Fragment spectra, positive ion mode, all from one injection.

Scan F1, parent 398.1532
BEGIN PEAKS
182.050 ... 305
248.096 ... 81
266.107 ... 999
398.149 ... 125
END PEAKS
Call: Likely 2-Methylthioribosyl-trans-zeatin, CSc1nc(NCC=C(C)CO)c2ncn(C3OC(CO)C(O)C3O)c2n1 (C16H23N5O5S, [M+H]+). Observed at 1620 s.
Chance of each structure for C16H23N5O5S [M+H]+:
2-Methylthioribosyl-trans-zeatin, CSc1nc(NCC=C(C)CO)c2ncn(C3OC(CO)C(O)C3O)c2n1 (71%)
something else (29%)

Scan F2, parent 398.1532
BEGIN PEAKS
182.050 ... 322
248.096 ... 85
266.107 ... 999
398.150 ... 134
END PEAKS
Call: Likely 2-Methylthioribosyl-trans-zeatin, CSc1nc(NCC=C(C)CO)c2ncn(C3OC(CO)C(O)C3O)c2n1 (C16H23N5O5S, [M+H]+). Observed at 1630 s.
Chance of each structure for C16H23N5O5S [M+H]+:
2-Methylthioribosyl-trans-zeatin, CSc1nc(NCC=C(C)CO)c2ncn(C3OC(CO)C(O)C3O)c2n1 (71%)
something else (29%)

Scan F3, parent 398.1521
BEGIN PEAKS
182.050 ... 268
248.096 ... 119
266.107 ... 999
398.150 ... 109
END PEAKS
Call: Likely 2-Methylthioribosyl-trans-zeatin, CSc1nc(NCC=C(C)CO)c2ncn(C3OC(CO)C(O)C3O)c2n1 (C16H23N5O5S, [M+H]+). Observed at 1633 s.
Chance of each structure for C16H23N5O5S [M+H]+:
2-Methylthioribosyl-trans-zeatin, CSc1nc(NCC=C(C)CO)c2ncn(C3OC(CO)C(O)C3O)c2n1 (71%)
something else (29%)

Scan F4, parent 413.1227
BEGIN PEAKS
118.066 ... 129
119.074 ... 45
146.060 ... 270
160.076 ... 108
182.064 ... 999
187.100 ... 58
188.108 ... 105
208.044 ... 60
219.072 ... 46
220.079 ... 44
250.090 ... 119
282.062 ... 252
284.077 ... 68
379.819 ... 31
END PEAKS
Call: Best ion formula, uncertain: C18H25N2O5S2+. Observed at 1627 s.
Peak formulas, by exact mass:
284.077 C13H18NO2S2+
282.062 C13H16NO2S2+
250.090 C13H16NO2S+
220.079 C12H14NOS+
208.044 C10H10NO2S+
188.108 C12H14NO+
182.064 C9H12NOS+
160.076 C10H10NO+
146.060 C9H8NO+
118.066 C8H8N+

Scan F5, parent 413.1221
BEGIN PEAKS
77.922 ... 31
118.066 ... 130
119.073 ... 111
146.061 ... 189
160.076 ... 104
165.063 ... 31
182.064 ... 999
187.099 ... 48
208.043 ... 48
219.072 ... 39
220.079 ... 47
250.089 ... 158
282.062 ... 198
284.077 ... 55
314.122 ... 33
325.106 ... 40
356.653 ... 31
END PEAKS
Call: Best ion formula, uncertain: C18H25N2O5S2+. Observed at 1625 s.
Peak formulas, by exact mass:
325.106 C15H21N2O2S2+ (C3H4O3 lost)
284.077 C13H18NO2S2+
282.062 C13H16NO2S2+
250.089 C13H16NO2S+
220.079 C12H14NOS+
208.043 C10H10NO2S+
182.064 C9H12NOS+
160.076 C10H10NO+
146.061 C9H8NO+
119.073 C8H9N+•
118.066 C8H8N+

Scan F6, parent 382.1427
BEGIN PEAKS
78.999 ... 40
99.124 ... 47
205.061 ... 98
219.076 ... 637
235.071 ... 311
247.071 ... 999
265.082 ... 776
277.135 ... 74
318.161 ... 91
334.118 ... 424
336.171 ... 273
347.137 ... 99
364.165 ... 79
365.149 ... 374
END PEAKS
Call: Ranked ion formulas (unconfirmed): C20H20N3O5+, score 0.13. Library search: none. Observed at 1629 s.

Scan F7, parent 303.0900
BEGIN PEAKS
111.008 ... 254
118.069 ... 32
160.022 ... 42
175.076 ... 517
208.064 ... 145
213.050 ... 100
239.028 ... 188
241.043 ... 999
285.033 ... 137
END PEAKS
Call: Best ion formula, uncertain: C16H15O6+. A better scan would help confirm this. Some main peaks are unassigned, so the spectrum may be mixed. Observed at 1633 s.

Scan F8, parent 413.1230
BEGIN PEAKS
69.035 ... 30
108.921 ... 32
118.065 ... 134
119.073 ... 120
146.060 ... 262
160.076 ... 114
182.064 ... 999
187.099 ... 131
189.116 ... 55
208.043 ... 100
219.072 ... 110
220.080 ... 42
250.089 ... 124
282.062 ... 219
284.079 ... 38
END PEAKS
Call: Best ion formula, uncertain: C18H25N2O5S2+. Observed at 1629 s.
Peak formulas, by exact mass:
282.062 C13H16NO2S2+
250.089 C13H16NO2S+
220.080 C12H14NOS+
219.072 C12H13NOS+•
208.043 C10H10NO2S+
187.099 C12H13NO+•
182.064 C9H12NOS+
160.076 C10H10NO+
146.060 C9H8NO+
119.073 C8H9N+•
118.065 C8H8N+

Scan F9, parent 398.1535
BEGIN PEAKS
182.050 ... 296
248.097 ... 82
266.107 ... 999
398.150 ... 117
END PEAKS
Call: Likely 2-Methylthioribosyl-trans-zeatin, CSc1nc(NCC=C(C)CO)c2ncn(C3OC(CO)C(O)C3O)c2n1 (C16H23N5O5S, [M+H]+). Observed at 1624 s.
Chance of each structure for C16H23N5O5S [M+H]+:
2-Methylthioribosyl-trans-zeatin, CSc1nc(NCC=C(C)CO)c2ncn(C3OC(CO)C(O)C3O)c2n1 (71%)
something else (29%)

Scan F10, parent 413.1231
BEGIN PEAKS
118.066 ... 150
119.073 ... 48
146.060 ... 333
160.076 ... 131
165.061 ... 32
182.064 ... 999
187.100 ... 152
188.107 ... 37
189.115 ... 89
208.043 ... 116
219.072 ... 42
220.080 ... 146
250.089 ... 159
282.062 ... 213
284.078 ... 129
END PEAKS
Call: Best ion formula, uncertain: C18H25N2O5S2+. Observed at 1632 s.
Peak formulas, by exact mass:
284.078 C13H18NO2S2+
282.062 C13H16NO2S2+
250.089 C13H16NO2S+
220.080 C12H14NOS+
208.043 C10H10NO2S+
187.100 C12H13NO+•
182.064 C9H12NOS+
160.076 C10H10NO+
146.060 C9H8NO+
118.066 C8H8N+

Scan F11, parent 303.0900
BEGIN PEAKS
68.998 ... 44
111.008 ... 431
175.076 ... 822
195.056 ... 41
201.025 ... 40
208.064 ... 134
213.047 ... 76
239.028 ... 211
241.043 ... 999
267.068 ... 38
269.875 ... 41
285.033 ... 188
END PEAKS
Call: Likely formula C16H14O6 ([M+H]+, ion C16H15O6+). Some main peaks are unassigned, so the spectrum may be mixed. Observed at 1635 s.

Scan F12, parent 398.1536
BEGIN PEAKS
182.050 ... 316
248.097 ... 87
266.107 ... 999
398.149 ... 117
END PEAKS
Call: Likely 2-Methylthioribosyl-trans-zeatin, CSc1nc(NCC=C(C)CO)c2ncn(C3OC(CO)C(O)C3O)c2n1 (C16H23N5O5S, [M+H]+). Observed at 1627 s.
Chance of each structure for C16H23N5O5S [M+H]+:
2-Methylthioribosyl-trans-zeatin, CSc1nc(NCC=C(C)CO)c2ncn(C3OC(CO)C(O)C3O)c2n1 (71%)
something else (29%)

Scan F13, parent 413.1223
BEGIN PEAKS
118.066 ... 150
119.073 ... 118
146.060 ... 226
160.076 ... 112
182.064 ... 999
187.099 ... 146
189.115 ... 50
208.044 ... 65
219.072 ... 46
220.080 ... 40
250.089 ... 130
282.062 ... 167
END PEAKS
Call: Best ion formula, uncertain: C18H25N2O5S2+. Observed at 1626 s.
Peak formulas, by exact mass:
282.062 C13H16NO2S2+
250.089 C13H16NO2S+
208.044 C10H10NO2S+
187.099 C12H13NO+•
182.064 C9H12NOS+
160.076 C10H10NO+
146.060 C9H8NO+
119.073 C8H9N+•
118.066 C8H8N+

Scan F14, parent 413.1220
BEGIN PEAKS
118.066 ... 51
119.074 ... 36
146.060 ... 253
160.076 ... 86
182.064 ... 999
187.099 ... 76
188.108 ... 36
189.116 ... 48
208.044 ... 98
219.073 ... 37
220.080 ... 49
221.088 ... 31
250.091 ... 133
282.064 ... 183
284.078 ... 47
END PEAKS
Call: Best ion formula, uncertain: C18H25N2O5S2+. Observed at 1620 s.
Peak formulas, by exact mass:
284.078 C13H18NO2S2+
282.064 C13H16NO2S2+
250.091 C13H16NO2S+
220.080 C12H14NOS+
208.044 C10H10NO2S+
182.064 C9H12NOS+
160.076 C10H10NO+
146.060 C9H8NO+
118.066 C8H8N+

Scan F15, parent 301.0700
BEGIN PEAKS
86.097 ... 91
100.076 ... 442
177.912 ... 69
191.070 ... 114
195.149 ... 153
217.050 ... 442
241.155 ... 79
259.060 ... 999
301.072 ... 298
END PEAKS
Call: Low-mass fragments fit 100.076 C5H10NO+, 86.097 C5H12N+. No confident formula. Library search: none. Observed at 1619 s.

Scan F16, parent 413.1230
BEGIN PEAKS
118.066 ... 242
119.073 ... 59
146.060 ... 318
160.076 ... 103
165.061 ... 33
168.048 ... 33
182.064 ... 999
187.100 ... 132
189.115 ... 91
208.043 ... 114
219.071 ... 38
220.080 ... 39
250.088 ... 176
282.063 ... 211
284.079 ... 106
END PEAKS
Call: Best ion formula, uncertain: C18H25N2O5S2+. Observed at 1634 s.
Peak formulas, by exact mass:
284.079 C13H18NO2S2+
282.063 C13H16NO2S2+
250.088 C16H12NO2+
208.043 C10H10NO2S+
187.100 C12H13NO+•
182.064 C9H12NOS+
160.076 C10H10NO+
146.060 C9H8NO+
118.066 C8H8N+

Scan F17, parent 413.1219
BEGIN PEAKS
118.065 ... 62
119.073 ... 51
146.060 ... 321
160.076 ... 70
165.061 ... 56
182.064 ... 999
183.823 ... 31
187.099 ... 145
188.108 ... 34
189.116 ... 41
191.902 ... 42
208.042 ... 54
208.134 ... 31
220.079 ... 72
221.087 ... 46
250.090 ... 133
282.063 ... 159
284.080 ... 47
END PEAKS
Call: Best ion formula, uncertain: C18H25N2O5S2+. Observed at 1622 s.
Peak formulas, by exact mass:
284.080 C13H18NO2S2+
282.063 C13H16NO2S2+
250.090 C13H16NO2S+
220.079 C12H14NOS+
208.042 C10H10NO2S+
187.099 C12H13NO+•
182.064 C9H12NOS+
160.076 C10H10NO+
146.060 C9H8NO+
118.065 C8H8N+

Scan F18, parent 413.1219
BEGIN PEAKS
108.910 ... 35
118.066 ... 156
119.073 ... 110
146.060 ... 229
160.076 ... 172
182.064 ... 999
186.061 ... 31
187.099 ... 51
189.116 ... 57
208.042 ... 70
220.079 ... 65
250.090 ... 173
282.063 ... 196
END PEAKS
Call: Best ion formula, uncertain: C18H25N2O5S2+. Observed at 1623 s.
Peak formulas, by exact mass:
282.063 C13H16NO2S2+
250.090 C13H16NO2S+
220.079 C12H14NOS+
208.042 C10H10NO2S+
182.064 C9H12NOS+
160.076 C10H10NO+
146.060 C9H8NO+
119.073 C8H9N+•
118.066 C8H8N+

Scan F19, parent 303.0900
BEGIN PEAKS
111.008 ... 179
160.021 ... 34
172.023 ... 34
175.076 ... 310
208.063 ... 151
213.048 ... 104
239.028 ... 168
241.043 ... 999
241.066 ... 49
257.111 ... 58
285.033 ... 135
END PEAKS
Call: Best ion formula, uncertain: C16H15O6+. A better scan would help confirm this. Some main peaks are unassigned, so the spectrum may be mixed. Observed at 1632 s.

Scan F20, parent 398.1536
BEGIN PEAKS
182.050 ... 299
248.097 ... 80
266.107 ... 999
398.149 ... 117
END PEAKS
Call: Likely 2-Methylthioribosyl-trans-zeatin, CSc1nc(NCC=C(C)CO)c2ncn(C3OC(CO)C(O)C3O)c2n1 (C16H23N5O5S, [M+H]+). Observed at 1629 s.
Chance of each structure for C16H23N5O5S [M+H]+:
2-Methylthioribosyl-trans-zeatin, CSc1nc(NCC=C(C)CO)c2ncn(C3OC(CO)C(O)C3O)c2n1 (71%)
something else (29%)

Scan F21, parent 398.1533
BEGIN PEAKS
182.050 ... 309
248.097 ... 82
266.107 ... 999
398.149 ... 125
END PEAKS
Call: Likely 2-Methylthioribosyl-trans-zeatin, CSc1nc(NCC=C(C)CO)c2ncn(C3OC(CO)C(O)C3O)c2n1 (C16H23N5O5S, [M+H]+). Observed at 1621 s.
Chance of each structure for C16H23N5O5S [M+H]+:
2-Methylthioribosyl-trans-zeatin, CSc1nc(NCC=C(C)CO)c2ncn(C3OC(CO)C(O)C3O)c2n1 (71%)
something else (29%)

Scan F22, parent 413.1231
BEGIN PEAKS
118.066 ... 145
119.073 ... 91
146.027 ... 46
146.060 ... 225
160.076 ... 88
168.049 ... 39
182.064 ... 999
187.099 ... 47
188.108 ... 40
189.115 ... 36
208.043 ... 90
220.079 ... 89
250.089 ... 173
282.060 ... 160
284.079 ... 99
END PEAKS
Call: Best ion formula, uncertain: C18H25N2O5S2+. Observed at 1630 s.
Peak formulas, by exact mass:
284.079 C13H18NO2S2+
282.060 C16H12NO2S+
250.089 C13H16NO2S+
220.079 C12H14NOS+
208.043 C10H10NO2S+
182.064 C9H12NOS+
160.076 C10H10NO+
146.060 C9H8NO+
146.027 C5H8NO2S+
118.066 C8H8N+

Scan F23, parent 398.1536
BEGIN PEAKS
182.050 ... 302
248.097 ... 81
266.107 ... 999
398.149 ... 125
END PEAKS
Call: Likely 2-Methylthioribosyl-trans-zeatin, CSc1nc(NCC=C(C)CO)c2ncn(C3OC(CO)C(O)C3O)c2n1 (C16H23N5O5S, [M+H]+). Observed at 1626 s.
Chance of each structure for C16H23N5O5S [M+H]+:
2-Methylthioribosyl-trans-zeatin, CSc1nc(NCC=C(C)CO)c2ncn(C3OC(CO)C(O)C3O)c2n1 (71%)
something else (29%)

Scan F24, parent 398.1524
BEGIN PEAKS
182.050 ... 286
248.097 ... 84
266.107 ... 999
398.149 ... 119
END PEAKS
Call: Likely 2-Methylthioribosyl-trans-zeatin, CSc1nc(NCC=C(C)CO)c2ncn(C3OC(CO)C(O)C3O)c2n1 (C16H23N5O5S, [M+H]+). Observed at 1632 s.
Chance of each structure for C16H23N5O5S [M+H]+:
2-Methylthioribosyl-trans-zeatin, CSc1nc(NCC=C(C)CO)c2ncn(C3OC(CO)C(O)C3O)c2n1 (71%)
something else (29%)

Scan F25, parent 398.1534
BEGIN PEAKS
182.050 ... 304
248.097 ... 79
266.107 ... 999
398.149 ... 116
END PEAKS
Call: Likely 2-Methylthioribosyl-trans-zeatin, CSc1nc(NCC=C(C)CO)c2ncn(C3OC(CO)C(O)C3O)c2n1 (C16H23N5O5S, [M+H]+). Observed at 1623 s.
Chance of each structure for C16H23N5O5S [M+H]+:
2-Methylthioribosyl-trans-zeatin, CSc1nc(NCC=C(C)CO)c2ncn(C3OC(CO)C(O)C3O)c2n1 (71%)
something else (29%)

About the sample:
Organism: Streptomyces coelicolor
MS platform: Diones UltiMate 3000
Preparation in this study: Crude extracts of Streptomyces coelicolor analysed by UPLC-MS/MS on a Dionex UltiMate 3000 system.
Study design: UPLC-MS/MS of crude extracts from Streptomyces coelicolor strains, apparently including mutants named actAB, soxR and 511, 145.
Title: Streptomyces data August 2019
Repository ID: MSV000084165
